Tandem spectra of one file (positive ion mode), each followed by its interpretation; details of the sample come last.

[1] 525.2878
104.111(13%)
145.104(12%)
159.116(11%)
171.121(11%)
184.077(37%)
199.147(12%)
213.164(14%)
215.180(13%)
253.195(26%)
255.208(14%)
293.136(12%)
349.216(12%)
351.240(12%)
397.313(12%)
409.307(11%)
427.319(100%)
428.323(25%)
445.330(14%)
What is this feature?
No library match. Formula: undetermined. Losses from the precursor: SO3 to 445.330. tR 290 s.

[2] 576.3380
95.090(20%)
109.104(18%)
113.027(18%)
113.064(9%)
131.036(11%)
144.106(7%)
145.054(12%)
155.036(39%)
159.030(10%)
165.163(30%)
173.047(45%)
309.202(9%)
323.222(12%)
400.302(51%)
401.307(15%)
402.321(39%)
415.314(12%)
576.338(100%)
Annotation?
Tentative composition C29H52NO8S+. The selected precursor is its M+2 isotope peak. tR 251 s.

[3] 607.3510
159.107(9%)
251.181(9%) C19H23+
253.195(24%) C19H25+
255.211(8%) C19H27+
281.226(9%) C21H29+
379.294(10%)
397.308(38%) C27H41O2+
398.309(9%)
409.308(8%) C28H41O2+ (loss of C5H10O8)
413.301(15%) C27H41O3+ (loss of C6H10O7)
414.308(9%)
415.320(100%) C27H43O3+ (loss of C6H8O7)
416.322(30%)
427.318(46%) C28H43O3+ (loss of C5H8O7)
428.324(16%)
431.315(18%) C27H43O4+ (loss of C6H8O6)
433.331(25%) C27H45O4+ (loss of C6H6O6)
445.328(15%) C28H45O4+ (loss of C5H6O6)
Annotation?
Tentative composition C33H51O10+. A better scan would help confirm this. tR 290 s.

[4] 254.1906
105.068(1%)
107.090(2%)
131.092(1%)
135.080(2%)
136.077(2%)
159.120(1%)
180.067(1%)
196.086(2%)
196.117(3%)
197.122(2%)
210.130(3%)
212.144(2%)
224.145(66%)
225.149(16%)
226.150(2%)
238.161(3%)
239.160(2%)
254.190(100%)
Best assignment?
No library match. Ranked ion formulas (unconfirmed): C18H24N+ (score 0.86, explains 46%). Top candidate: [M+H]+ of C18H23N. Assuming C18H24N+: main product ions: 238.161 C17H20N+, 224.145 C16H18N+. tR 257 s.

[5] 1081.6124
415.317(55%)
433.329(100%)
434.332(26%)
451.341(37%)
462.265(56%)
469.352(36%)
480.275(61%)
498.285(83%)
499.294(25%)
513.287(35%)
516.297(80%)
517.303(28%)
937.702(39%)
938.706(26%)
984.646(64%)
985.646(44%)
1017.665(54%) C54H94N2NaO14+ (loss of S2)
1018.658(28%)
Which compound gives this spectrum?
C54H94N2NaO14S2+; most likely C27H47NO7S as [2M+Na]+. No structure assigned. Likely class: Steroids and steroid derivatives. Another ion of the same compound would help confirm this. tR 246 s.

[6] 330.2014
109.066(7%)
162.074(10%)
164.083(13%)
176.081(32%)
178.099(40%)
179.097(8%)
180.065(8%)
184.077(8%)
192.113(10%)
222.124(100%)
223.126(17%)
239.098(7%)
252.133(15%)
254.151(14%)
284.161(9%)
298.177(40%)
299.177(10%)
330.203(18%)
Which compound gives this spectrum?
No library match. Ranked ion formulas (unconfirmed): C15H28N3O5+ (score 0.15, explains 73%). Losses from the precursor: CH4O to 298.177. By mass alone: 109.066 C7H9O+. tR 225 s.

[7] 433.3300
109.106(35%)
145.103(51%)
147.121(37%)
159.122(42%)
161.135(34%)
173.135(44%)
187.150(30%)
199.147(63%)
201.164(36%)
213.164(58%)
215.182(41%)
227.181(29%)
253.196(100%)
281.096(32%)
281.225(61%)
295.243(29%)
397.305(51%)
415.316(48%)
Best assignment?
Composition C27H45O4+; not identified further. A better scan would help confirm this. Some main peaks are unassigned, so the spectrum may be mixed. tR 247 s.

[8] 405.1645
208.063(30%)
222.112(19%) C12H16NO3+ (loss of C8H9NO4)
226.088(20%) C14H12NO2+ (loss of C6H13NO5)
240.101(15%) C15H14NO2+ (loss of C5H11NO5)
241.098(27%) C14H13N2O2+ (loss of C6H12O5)
256.099(24%)
268.098(25%) C16H14NO3+ (loss of C4H11NO4)
269.095(18%)
281.091(72%)
283.107(15%) C16H15N2O3+ (loss of C4H10O4)
284.094(36%)
287.102(34%) C15H15N2O4+ (loss of C5H10O3)
297.124(34%) C17H17N2O3+ (loss of C3H8O4)
299.103(100%) C16H15N2O4+ (loss of C4H10O3)
300.105(20%)
301.115(16%)
375.154(41%) C19H23N2O6+ (loss of CH2O)
387.154(45%) C20H23N2O6+ (loss of H2O)
Annotation?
Tentative composition C20H25N2O7+. tR 222 s.

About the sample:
Source given for the study: animalia
MS platform: maXis
Preparation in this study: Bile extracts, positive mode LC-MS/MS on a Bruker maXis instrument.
Method: positive mode LC-MS/MS, maXis
Material: bile
Dataset: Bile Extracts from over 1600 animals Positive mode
